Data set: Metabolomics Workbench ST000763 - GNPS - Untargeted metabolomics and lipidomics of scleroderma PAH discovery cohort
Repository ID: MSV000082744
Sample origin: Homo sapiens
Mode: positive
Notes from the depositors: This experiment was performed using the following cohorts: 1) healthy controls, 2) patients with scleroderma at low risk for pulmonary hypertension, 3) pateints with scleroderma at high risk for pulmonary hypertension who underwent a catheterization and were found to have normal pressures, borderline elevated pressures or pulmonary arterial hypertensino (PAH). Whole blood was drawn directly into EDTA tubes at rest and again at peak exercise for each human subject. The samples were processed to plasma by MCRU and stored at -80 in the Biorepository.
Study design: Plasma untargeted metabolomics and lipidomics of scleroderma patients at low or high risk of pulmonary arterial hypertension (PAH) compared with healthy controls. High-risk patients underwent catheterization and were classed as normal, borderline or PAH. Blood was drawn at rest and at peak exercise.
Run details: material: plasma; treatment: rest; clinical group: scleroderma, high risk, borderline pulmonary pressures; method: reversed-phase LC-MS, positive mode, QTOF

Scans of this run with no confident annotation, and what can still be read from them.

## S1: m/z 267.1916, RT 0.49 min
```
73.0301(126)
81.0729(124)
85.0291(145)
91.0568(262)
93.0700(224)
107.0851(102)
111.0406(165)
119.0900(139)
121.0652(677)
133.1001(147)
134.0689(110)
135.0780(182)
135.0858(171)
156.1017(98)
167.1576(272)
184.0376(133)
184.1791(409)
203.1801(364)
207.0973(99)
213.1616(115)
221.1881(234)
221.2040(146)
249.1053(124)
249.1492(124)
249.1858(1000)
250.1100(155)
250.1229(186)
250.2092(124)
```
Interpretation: Neutral losses: 3 H2O to 213.1616.

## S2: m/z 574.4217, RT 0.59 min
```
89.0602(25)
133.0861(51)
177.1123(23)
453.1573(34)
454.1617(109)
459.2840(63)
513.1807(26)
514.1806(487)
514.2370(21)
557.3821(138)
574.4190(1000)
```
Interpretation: Fragments with one fitting formula: 133.0861 C6H13O3+, 89.0602 C4H9O2+.

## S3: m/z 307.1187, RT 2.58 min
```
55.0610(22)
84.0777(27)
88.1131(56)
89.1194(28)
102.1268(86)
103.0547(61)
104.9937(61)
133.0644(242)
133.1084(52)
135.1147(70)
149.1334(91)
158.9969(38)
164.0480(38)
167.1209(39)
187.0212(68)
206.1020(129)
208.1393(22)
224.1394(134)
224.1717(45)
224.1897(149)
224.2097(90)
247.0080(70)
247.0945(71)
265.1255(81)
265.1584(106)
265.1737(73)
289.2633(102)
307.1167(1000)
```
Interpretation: Fragments with one fitting formula: 149.1334 C11H17+, 103.0547 C8H7+, 102.1268 C6H16N+.
